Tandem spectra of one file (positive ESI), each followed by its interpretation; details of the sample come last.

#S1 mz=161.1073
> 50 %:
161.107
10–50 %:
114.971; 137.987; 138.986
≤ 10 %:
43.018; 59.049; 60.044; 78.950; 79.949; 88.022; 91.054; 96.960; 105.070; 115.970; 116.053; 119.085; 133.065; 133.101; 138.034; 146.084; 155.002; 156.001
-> Ion formula probably C10H13N2+. Another ion of the same compound would help confirm this. Retention time: 170 s.

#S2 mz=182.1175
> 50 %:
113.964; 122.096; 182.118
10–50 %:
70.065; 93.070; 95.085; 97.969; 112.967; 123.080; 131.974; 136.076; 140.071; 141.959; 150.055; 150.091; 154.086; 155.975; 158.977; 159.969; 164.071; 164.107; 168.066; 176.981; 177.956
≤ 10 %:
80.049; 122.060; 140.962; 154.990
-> Ion formula C10H16NO2+; adduct and structure open. Possibly formed in the source. Retention time: 163 s.

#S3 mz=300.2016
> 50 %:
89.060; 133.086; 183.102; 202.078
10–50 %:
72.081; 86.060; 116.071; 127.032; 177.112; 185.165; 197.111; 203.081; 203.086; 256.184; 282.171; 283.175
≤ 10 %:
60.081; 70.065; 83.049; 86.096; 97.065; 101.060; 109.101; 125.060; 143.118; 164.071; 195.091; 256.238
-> Ion formula C12H30NO7+; adduct and structure open. This scan alone may not settle the call. Retention time: 161 s.

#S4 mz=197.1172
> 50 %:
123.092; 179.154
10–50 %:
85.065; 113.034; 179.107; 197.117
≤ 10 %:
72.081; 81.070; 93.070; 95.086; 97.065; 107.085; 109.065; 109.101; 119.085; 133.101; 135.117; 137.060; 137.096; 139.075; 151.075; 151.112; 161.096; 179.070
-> Ion formula C11H17O3+; adduct and structure open. Some main peaks are unassigned, so the spectrum may be mixed. Retention time: 160 s.

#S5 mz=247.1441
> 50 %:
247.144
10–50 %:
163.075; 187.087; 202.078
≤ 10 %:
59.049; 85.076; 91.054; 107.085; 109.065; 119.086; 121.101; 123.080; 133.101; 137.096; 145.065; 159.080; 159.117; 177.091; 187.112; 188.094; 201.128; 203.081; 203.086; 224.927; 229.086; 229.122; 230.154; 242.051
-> Ion formula C14H19N2O2+; adduct and structure open. This scan alone may not settle the call. Retention time: 172 s.
Peak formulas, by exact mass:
59.049 C3H7O+
85.076 C4H9N2+
91.054 C7H7+
107.085 C8H11+
109.065 C7H9O+
119.086 C9H11+
133.101 C10H13+
145.065 C10H9O+
159.080 C11H11O+
159.117 C12H15+
163.075 C10H11O2+
177.091 C11H13O2+
187.087 C11H11N2O+
187.112 C13H15O+
188.094 C11H12N2O+•
247.144 precursor

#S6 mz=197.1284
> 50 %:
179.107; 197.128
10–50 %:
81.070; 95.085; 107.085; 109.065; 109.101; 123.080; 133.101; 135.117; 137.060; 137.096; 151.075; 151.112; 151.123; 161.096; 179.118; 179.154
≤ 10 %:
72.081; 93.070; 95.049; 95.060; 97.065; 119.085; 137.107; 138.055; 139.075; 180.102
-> Ion formula C10H17N2O2+; adduct and structure open. Retention time: 170 s.
Peak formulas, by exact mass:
72.081 C4H10N+
81.070 C6H9+
93.070 C7H9+
95.049 C6H7O+
95.060 C5H7N2+
95.085 C7H11+
97.065 C6H9O+
107.085 C8H11+
109.065 C7H9O+
109.101 C8H13+
119.085 C9H11+
137.060 C8H9O2+
138.055 C7H8NO2+
139.075 C8H11O2+
151.075 C9H11O2+
151.123 C9H15N2+
179.118 C10H15N2O+
180.102 C10H14NO2+
197.128 precursor

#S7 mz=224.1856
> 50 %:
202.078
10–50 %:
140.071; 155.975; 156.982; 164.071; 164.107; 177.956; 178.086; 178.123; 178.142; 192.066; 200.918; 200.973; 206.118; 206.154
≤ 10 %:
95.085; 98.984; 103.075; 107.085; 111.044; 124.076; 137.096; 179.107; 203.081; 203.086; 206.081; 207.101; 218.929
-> Unknown. Retention time: 168 s.

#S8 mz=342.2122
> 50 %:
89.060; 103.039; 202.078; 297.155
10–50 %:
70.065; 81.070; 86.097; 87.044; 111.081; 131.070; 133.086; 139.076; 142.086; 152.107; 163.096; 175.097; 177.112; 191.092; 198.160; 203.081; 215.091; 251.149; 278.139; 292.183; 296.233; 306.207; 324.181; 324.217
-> Ion formula C14H32NO8+; adduct and structure open. This scan alone may not settle the call. Retention time: 165 s.
Peak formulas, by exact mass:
81.070 C6H9+
87.044 C4H7O2+
89.060 C4H9O2+
103.039 C4H7O3+
111.081 C7H11O+
131.070 C6H11O3+
133.086 C6H13O3+
139.076 C8H11O2+
152.107 C9H14NO+
163.096 C7H15O4+
175.097 C8H15O4+
177.112 C8H17O4+
251.149 C11H23O6+
297.155 C12H25O8+

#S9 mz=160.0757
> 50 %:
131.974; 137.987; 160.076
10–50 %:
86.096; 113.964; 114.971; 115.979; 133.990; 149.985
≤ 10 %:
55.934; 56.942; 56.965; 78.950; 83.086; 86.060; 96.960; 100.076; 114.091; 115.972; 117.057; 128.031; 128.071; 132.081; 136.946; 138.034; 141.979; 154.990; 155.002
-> Ion formula C10H10NO+; adduct and structure open. Possibly formed in the source. Some main peaks are unassigned, so the spectrum may be mixed. Retention time: 170 s.

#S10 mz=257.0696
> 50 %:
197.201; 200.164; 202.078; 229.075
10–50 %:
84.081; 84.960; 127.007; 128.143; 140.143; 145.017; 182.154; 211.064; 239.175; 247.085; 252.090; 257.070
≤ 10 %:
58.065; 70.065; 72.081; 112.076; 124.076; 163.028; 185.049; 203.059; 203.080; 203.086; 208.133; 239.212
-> Losses from the precursor: CO to 229.075, CH2O2 to 211.064. By mass alone: 124.076 C7H10NO+, 112.076 C6H10NO+, 84.081 C5H10N+, 72.081 C4H10N+, 70.065 C4H8N+, 58.065 C3H8N+. Retention time: 162 s.

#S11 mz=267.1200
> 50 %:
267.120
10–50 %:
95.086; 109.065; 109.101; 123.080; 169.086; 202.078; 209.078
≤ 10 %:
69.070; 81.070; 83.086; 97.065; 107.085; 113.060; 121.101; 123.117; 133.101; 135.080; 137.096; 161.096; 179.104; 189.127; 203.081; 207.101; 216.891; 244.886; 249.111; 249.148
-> C12H20NaO5+; most likely C12H20O5 as [M+Na]+. No structure assigned. Retention time: 168 s.
Peak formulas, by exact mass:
69.070 C5H9+
81.070 C6H9+
83.086 C6H11+
95.086 C7H11+
97.065 C6H9O+
107.085 C8H11+
109.065 C7H9O+
109.101 C8H13+
113.060 C6H9O2+
133.101 C10H13+
135.080 C9H11O+
161.096 C11H13O+
169.086 C9H13O3+
179.104 C9H16NaO2+
207.101 C12H15O3+
209.078 C9H14NaO4+
267.120 precursor

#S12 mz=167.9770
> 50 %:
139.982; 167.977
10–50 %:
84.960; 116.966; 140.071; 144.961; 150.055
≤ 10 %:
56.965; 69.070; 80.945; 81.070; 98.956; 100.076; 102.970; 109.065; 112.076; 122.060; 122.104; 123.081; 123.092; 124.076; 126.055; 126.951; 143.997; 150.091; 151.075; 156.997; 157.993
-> Losses from the precursor: CO to 139.982. Retention time: 167 s.

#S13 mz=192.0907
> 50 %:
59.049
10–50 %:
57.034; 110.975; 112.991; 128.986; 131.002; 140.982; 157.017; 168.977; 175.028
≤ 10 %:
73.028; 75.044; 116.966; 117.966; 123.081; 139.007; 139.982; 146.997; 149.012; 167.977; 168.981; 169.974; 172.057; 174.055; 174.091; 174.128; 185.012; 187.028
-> By mass alone: 59.049 C3H7O+, 57.034 C3H5O+. Retention time: 162 s.

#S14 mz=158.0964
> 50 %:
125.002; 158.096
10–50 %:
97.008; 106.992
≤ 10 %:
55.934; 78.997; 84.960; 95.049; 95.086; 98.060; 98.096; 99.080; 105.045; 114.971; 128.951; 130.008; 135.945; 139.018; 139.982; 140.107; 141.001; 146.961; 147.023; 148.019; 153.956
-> No confident match or formula. Retention time: 164 s.

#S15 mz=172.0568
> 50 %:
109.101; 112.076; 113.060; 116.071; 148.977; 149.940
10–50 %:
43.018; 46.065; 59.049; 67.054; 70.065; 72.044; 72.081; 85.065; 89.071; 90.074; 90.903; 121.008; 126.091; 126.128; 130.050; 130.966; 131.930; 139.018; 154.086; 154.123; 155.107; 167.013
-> By mass alone: 116.071 C5H10NO2+, 113.060 C6H9O2+, 72.081 C4H10N+, 72.044 C3H6NO+, 70.065 C4H8N+, 59.049 C3H7O+, 46.065 C2H8N+, 43.018 C2H3O+. Retention time: 164 s.

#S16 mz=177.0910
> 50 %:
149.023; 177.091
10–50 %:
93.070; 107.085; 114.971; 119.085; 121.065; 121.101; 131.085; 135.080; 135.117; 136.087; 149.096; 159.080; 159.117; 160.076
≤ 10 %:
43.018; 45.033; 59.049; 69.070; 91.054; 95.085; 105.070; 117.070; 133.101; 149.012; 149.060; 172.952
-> Ion formula C11H13O2+; adduct and structure open. Retention time: 165 s.
Peak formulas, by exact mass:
43.018 C2H3O+
45.033 C2H5O+
59.049 C3H7O+
69.070 C5H9+
91.054 C7H7+
93.070 C7H9+
95.085 C7H11+
105.070 C8H9+
107.085 C8H11+
117.070 C9H9+
119.085 C9H11+
121.065 C8H9O+
131.085 C10H11+
133.101 C10H13+
135.080 C9H11O+
149.060 C9H9O2+
149.096 C10H13O+
159.080 C11H11O+
177.091 precursor

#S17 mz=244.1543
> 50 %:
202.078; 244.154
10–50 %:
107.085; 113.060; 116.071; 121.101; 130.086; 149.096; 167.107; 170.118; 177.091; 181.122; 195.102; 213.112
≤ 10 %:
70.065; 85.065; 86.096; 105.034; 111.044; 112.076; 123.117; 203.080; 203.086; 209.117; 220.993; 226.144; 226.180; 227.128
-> Ion formula C12H22NO4+; adduct and structure open. Retention time: 164 s.
Peak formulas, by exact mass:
70.065 C4H8N+
85.065 C5H9O+
86.096 C5H12N+
105.034 C7H5O+
107.085 C8H11+
111.044 C6H7O2+
112.076 C6H10NO+
113.060 C6H9O2+
116.071 C5H10NO2+
130.086 C6H12NO2+
149.096 C10H13O+
167.107 C10H15O2+
170.118 C9H16NO2+
177.091 C11H13O2+
181.122 C11H17O2+
195.102 C11H15O3+
209.117 C12H17O3+
213.112 C11H17O4+
226.144 C12H20NO3+
227.128 C12H19O4+
244.154 precursor

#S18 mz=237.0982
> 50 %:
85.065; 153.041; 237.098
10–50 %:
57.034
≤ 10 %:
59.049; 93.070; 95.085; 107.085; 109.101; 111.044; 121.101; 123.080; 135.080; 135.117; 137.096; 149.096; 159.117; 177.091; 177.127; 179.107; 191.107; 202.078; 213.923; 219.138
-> Ion formula probably C10H13N4O3+. Retention time: 166 s.
Peak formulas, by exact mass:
57.034 C3H5O+
85.065 C5H9O+
153.041 C5H5N4O2+
237.098 precursor

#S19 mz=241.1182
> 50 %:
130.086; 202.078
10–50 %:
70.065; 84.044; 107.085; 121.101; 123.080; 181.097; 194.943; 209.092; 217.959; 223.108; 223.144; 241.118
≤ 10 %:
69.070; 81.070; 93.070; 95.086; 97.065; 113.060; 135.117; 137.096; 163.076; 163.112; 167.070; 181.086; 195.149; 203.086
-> C11H17N2O4+; most likely C11H16N2O4 as [M+H]+. No structure assigned. Likely class: Carboxylic acids and derivatives. Retention time: 168 s.
Peak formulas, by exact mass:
69.070 C5H9+
70.065 C4H8N+
81.070 C6H9+
84.044 C4H6NO+
93.070 C7H9+
95.086 C7H11+
97.065 C6H9O+
107.085 C8H11+
113.060 C6H9O2+
130.086 C6H12NO2+
135.117 C10H15+
163.076 C10H11O2+
167.070 C9H11O3+
181.086 C10H13O3+
181.097 C9H13N2O2+
209.092 C10H13N2O3+
223.108 C11H15N2O3+
241.118 precursor

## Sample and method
Source given for the study: environmental samples
Preparation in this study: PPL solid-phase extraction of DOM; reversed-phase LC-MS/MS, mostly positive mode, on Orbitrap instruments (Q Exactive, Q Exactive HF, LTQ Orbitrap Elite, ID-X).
Sample metadata: extract: PPL solid-phase extraction; method: laboratory 19; material: algae extract
Title: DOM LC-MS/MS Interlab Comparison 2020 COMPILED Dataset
